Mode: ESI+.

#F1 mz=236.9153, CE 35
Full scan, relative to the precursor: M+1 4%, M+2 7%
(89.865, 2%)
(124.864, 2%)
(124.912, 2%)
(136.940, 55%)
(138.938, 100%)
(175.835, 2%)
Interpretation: Reads as inorganic or metal-containing ion. It comes off at 9.9 min.

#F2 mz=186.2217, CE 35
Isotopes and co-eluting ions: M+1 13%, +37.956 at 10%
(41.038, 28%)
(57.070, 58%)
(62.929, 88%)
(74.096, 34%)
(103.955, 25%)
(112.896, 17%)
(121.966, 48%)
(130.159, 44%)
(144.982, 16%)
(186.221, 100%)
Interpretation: Tentative composition C12H28N+. The call may need more than this one scan. It comes off at 10.0 min.

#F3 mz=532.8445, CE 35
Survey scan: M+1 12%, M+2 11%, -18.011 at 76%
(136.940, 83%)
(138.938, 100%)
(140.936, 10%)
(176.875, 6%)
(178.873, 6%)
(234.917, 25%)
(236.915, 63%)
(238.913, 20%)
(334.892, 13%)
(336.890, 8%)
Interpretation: Reads as inorganic or metal-containing ion. It comes off at 9.9 min.

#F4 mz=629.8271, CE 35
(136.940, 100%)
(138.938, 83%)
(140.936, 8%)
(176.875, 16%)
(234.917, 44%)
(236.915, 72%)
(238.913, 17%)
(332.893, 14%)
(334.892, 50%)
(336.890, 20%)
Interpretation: Reads as inorganic or metal-containing ion. It comes off at 9.9 min.

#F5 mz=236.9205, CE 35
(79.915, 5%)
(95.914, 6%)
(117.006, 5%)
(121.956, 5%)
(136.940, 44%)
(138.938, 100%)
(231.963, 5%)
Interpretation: Reads as inorganic or metal-containing ion. It comes off at 9.9 min.

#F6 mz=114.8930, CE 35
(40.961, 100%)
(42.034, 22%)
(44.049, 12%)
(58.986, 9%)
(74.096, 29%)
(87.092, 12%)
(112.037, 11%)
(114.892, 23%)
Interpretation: Formula: undetermined. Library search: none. It comes off at 9.8 min.

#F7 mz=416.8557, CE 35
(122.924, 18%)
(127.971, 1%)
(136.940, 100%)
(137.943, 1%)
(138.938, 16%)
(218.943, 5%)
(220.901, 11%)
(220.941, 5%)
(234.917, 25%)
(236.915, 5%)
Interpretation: Reads as inorganic or metal-containing ion. It comes off at 9.9 min.

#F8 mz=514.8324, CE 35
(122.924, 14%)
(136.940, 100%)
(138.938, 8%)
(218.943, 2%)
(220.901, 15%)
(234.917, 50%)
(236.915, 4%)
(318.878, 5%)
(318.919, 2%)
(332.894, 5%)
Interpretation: Reads as inorganic or metal-containing ion. It comes off at 9.9 min.

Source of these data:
Source: Homo sapiens
MS platform: Thermo Orbitrap Fusion Lumos Tribrid
Treatment: rapamycin (mTOR inhibitor)
Method: HILIC positive mode
Material: CAR-T cells
Health: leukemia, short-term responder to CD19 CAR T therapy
Run details: outcome: Short term responders
Data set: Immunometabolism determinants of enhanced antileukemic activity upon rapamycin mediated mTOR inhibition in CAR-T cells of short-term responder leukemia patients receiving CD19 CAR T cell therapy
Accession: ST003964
